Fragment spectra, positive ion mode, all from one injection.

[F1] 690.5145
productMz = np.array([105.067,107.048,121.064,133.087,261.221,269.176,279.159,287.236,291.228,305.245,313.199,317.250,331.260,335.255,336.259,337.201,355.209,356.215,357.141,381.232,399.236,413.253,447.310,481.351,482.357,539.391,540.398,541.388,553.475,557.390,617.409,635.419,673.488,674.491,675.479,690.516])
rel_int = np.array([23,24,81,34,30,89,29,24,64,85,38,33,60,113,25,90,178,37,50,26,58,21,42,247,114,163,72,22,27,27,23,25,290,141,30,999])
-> Best ion formula, uncertain: C37H72NO10+. Confidence 0.51. Elutes at 29.7 min.
Assigned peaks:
- 107.048 = C7H7O+
- 121.064 = C8H9O+
- 261.221 = C18H29O+
- 269.176 = C15H25O4+
- 279.159 = C16H23O4+
- 287.236 = C20H31O+
- 291.228 = C19H31O2+
- 305.245 = C20H33O2+
- 313.199 = C17H29O5+
- 331.260 = C22H35O2+
- 335.255 = C21H35O3+
- 337.201 = C19H29O5+
- 355.209 = C19H31O6+
- 541.388 = C27H57O10+
- 553.475 = C34H65O5+
- 673.488 = C37H69O10+
- 690.516 = C37H72NO10+ precursor

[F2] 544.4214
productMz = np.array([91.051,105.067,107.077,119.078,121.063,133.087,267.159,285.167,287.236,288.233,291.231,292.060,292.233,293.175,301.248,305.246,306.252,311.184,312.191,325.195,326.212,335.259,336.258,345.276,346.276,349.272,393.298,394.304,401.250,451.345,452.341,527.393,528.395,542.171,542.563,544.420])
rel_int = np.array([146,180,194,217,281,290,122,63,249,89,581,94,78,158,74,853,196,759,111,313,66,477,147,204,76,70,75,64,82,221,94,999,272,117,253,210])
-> Likely formula C30H54O7 ([M+NH4]+, ion C30H58NO7+). Elutes at 29.3 min.

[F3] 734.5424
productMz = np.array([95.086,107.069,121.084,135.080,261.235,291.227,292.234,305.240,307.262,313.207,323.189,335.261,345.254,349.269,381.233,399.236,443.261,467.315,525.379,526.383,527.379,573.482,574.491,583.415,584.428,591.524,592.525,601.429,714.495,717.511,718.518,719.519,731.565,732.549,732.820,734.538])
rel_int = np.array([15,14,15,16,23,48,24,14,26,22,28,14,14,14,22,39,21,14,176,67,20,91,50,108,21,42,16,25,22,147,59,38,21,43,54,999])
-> Precursor loses NH3 to 717.511. Fragments with one fitting formula: 121.084 C5H13O3+, 107.069 C4H11O3+, 95.086 C7H11+. No formula scored well. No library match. Elutes at 29.4 min.

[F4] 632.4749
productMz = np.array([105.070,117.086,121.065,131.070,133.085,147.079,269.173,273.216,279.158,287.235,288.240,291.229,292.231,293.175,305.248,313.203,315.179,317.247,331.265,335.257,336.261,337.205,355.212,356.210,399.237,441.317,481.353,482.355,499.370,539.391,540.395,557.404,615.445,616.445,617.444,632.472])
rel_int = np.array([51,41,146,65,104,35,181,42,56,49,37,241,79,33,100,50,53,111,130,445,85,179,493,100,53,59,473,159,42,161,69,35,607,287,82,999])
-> Best ion formula, uncertain: C34H66NO9+. Confidence 0.59. Elutes at 28.8 min.
Assigned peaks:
- 105.070 = C8H9+
- 121.065 = C8H9O+
- 131.070 = C6H11O3+
- 147.079 = C10H11O+
- 269.173 = C15H25O4+
- 279.158 = C16H23O4+
- 287.235 = C20H31O+
- 291.229 = C19H31O2+
- 293.175 = C17H25O4+
- 305.248 = C20H33O2+
- 315.179 = C16H27O6+
- 317.247 = C21H33O2+
- 331.265 = C22H35O2+
- 335.257 = C21H35O3+
- 441.317 = C25H45O6+
- 539.391 = C31H55O7+
- 557.404 = C31H57O8+
- 615.445 = C34H63O9+
- 632.472 = C34H66NO9+ precursor

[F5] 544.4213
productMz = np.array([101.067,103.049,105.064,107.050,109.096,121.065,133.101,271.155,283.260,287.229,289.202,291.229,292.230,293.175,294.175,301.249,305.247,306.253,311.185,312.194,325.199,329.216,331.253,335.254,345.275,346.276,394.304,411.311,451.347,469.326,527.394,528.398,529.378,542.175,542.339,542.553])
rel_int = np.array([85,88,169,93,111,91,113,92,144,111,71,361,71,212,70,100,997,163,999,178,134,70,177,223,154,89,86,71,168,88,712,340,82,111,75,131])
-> Likely formula C30H54O7 ([M+NH4]+, ion C30H58NO7+). Some main peaks are unassigned, so the spectrum may be mixed. Elutes at 29.0 min.

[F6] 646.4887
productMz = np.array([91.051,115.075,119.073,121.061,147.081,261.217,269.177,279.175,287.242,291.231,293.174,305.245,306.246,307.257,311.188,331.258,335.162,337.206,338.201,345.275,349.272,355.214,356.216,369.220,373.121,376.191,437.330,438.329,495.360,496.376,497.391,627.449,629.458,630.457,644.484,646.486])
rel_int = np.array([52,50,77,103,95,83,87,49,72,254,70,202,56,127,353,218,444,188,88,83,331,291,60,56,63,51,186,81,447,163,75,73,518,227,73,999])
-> Precursor loses NH3 to 629.458. No formula scored well. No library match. Elutes at 29.7 min.

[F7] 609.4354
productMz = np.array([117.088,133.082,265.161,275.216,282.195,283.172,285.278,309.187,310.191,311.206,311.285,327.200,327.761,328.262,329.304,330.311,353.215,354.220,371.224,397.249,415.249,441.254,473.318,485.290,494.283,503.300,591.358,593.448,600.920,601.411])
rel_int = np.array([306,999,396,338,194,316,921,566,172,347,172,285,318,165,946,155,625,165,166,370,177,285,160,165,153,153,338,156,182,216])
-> Reads as siloxane background ion. This scan alone may not settle the call. Confidence 0.91. Elutes at 28.8 min.

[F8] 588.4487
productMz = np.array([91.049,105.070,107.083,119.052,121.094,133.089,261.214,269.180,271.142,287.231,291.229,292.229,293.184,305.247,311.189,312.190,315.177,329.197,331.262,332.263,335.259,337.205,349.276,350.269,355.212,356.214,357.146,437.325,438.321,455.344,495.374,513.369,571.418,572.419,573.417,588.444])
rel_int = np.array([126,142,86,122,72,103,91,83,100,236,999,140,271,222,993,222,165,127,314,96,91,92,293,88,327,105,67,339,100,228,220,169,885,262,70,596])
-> Best ion formula, uncertain: C32H62NO8+. Confidence 0.79. Elutes at 28.9 min.
Assigned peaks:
- 105.070 = C8H9+
- 291.229 = C19H31O2+
- 292.229 = C18H30NO2+
- 305.247 = C20H33O2+
- 315.177 = C16H27O6+
- 329.197 = C17H29O6+
- 571.418 = C32H59O8+
- 588.444 = C32H62NO8+ precursor

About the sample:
Organism: Bacteria (unidentified marine isolate)
MS platform: micrOTOF-Q II
Study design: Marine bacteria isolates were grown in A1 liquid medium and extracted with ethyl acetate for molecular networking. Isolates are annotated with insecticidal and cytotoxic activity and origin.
Insecticidal activity class: C
Medium: A1 liquid medium
Extract: ethyl acetate
Material: bacterial culture extract
Method: C18 reverse phase, ESI positive, micrOTOF-Q II
Study: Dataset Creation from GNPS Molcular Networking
